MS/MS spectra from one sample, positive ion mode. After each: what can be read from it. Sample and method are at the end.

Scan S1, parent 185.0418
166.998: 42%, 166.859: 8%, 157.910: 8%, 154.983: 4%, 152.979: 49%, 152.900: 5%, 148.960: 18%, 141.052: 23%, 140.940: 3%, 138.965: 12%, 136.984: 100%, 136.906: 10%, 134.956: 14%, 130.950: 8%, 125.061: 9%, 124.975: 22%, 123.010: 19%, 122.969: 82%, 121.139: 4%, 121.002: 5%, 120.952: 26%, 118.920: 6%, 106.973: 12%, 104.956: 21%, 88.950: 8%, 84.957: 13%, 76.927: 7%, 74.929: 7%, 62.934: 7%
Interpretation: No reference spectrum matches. No formula scored well. Precursor loses CO2 to 141.052. Elutes at 4.9 min.

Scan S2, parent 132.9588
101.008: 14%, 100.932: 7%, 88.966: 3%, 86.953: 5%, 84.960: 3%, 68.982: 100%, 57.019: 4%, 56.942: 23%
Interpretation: Likely inorganic or metal-containing ion. Elutes at 4.8 min.

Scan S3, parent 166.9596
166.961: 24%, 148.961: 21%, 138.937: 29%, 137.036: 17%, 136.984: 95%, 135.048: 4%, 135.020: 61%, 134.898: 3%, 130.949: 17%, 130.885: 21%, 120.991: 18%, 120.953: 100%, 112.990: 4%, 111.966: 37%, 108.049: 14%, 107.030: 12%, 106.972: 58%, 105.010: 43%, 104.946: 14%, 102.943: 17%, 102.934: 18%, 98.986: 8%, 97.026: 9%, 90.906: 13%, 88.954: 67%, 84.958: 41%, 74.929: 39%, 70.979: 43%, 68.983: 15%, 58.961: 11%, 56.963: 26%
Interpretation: Likely inorganic or metal-containing ion. This scan alone may not settle the call. Elutes at 5.5 min.

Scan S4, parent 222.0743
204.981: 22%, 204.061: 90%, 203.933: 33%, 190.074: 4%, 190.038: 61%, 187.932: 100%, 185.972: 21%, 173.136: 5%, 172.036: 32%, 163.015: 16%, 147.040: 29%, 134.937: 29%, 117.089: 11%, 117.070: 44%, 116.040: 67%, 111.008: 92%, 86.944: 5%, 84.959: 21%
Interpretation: Tentative composition C9H13NNaO4+. Much of the strong signal is not assigned to this ion. Elutes at 5.5 min.

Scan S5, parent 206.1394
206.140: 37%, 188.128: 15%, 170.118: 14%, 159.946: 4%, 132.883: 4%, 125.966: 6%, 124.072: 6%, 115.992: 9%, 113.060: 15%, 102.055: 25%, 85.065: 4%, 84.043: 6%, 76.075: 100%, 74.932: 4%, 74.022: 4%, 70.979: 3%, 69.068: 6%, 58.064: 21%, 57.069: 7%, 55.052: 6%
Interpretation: Likely Dexpanthenol, CC(C)(CO)C(O)C(=O)NCCCO (C9H19NO4, [M+H]+). Likely class: Fatty Acyls. Elutes at 4.8 min.
Possible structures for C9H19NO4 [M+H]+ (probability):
- Dexpanthenol, CC(C)(CO)C(O)C(=O)NCCCO, p=0.79
- something else, p=0.21
Assigned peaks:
- 58.064: C3H8N+ (loss of C6H12O4)
- 76.075: C3H10NO+ (loss of C6H10O3)
- 85.065: C5H9O+ (loss of C4H11NO3)
- 102.055: C4H8NO2+ (piece *C(=O)NCCCO)
- 113.060: C6H9O2+ (loss of C3H11NO2)
- 170.118: C9H16NO2+ (loss of 2 H2O)
- 188.128: C9H18NO3+ (loss of H2O)
- 206.140: precursor

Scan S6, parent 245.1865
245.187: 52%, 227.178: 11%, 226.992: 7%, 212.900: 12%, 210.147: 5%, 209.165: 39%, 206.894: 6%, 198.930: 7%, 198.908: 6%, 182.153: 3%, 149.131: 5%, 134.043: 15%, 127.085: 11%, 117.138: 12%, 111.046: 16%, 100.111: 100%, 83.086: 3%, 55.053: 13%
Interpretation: Tentative composition C12H25N2O3+. This scan alone may not settle the call. Elutes at 4.7 min.
Assigned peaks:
- 100.111: C6H14N+ (loss of C6H11NO3)
- 117.138: C6H17N2+ (loss of C6H8O3)
- 209.165: C12H21N2O+ (loss of 2 H2O)
- 210.147: C12H20NO2+ (loss of H2O + NH3)
- 245.187: precursor

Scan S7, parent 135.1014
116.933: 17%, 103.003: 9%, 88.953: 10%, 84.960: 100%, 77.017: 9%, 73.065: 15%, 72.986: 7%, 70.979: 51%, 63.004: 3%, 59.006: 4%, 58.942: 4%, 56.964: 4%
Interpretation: Tentative composition C6H15O3+. Much of the strong signal is not assigned to this ion. Elutes at 5.5 min.

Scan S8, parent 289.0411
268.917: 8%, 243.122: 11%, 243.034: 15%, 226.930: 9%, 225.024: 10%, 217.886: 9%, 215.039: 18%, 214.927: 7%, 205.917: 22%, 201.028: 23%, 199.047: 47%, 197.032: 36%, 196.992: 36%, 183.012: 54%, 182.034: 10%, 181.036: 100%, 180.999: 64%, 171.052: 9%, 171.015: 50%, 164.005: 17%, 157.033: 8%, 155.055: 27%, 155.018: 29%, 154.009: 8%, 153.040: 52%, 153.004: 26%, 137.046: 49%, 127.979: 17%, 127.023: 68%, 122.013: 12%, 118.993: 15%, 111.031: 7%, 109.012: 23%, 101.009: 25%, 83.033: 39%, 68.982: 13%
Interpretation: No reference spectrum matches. Candidate ion formulas, none certain: C8H9N4O8+ (score 0.08, explains 82%). Precursor loses CH2O2 to 243.034, C2H2O3 to 215.039. Elutes at 5.6 min.

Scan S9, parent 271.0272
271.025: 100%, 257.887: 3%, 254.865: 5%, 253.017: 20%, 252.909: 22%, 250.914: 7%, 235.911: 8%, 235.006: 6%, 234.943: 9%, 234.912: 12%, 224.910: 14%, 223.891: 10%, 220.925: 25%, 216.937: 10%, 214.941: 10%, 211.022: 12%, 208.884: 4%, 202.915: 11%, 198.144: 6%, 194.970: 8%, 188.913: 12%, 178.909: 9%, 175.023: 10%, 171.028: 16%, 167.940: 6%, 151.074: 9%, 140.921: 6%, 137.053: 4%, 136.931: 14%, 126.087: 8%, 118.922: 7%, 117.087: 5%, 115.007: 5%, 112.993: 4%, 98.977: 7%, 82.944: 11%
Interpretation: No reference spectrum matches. No formula scored well. Precursor loses H2O to 253.017, 2 H2O to 235.006. Elutes at 5.2 min.

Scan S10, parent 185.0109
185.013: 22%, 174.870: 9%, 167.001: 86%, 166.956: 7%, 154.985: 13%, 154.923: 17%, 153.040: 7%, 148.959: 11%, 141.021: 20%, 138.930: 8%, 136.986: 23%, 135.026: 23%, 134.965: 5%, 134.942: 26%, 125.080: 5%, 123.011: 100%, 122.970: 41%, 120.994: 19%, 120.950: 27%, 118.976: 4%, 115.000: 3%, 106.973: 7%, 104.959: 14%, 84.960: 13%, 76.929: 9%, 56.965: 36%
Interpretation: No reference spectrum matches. No formula scored well. Precursor loses H2O to 167.001, CO2 to 141.021, CH2O2 + H2O to 120.994. Elutes at 5.5 min.

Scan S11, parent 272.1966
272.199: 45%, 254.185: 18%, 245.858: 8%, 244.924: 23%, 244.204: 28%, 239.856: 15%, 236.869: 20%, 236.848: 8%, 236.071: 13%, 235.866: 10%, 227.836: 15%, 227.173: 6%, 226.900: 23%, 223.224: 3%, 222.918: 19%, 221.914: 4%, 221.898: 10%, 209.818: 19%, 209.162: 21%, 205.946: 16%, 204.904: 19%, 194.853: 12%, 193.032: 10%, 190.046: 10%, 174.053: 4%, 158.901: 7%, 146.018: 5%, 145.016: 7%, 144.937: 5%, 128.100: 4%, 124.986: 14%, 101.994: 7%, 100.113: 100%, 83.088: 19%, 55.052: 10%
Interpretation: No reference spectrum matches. No formula scored well. Precursor loses H2O to 254.185. Elutes at 4.7 min.

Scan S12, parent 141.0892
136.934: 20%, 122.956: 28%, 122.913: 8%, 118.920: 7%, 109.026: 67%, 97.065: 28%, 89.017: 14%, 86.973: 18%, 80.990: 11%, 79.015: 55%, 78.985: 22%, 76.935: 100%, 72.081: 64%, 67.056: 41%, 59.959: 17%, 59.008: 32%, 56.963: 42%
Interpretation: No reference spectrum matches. No formula scored well. Elutes at 5.4 min.

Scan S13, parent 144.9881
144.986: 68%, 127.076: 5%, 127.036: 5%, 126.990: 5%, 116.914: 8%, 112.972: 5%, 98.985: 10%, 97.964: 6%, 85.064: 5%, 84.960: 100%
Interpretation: Likely inorganic or metal-containing ion. Elutes at 4.5 min.

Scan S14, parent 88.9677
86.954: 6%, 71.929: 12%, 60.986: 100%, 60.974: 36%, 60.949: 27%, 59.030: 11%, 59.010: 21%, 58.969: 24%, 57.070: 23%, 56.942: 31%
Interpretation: Likely inorganic or metal-containing ion. Elutes at 5.4 min.

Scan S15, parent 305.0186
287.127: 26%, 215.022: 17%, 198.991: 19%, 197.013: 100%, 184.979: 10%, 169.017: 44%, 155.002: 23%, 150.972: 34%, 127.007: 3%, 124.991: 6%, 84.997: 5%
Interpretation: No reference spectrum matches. Candidate ion formulas, none certain: C7H15O9P2+ (score 0.34, explains 70%). Elutes at 5.6 min.

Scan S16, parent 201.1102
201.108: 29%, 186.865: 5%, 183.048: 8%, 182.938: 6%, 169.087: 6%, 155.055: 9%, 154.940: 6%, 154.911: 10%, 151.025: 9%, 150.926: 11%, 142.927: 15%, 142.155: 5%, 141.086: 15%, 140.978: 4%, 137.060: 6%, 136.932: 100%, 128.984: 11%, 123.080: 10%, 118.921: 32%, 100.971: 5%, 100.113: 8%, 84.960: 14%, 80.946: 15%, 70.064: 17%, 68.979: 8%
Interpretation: Likely inorganic or metal-containing ion. This scan alone may not settle the call. Elutes at 5.7 min.

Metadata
Organism or sample type: Mus musculus
MS platform: 6545 Q-TOF LC/MS
Health: ARDS
Material: bronchoalveolar lavage fluid
Treatment: ARDS, sham treatment
Extract: chloroform-methanol-water (1:3:1)
Latitude and longitude as deposited: 40.00 N, 83.02 W
Project: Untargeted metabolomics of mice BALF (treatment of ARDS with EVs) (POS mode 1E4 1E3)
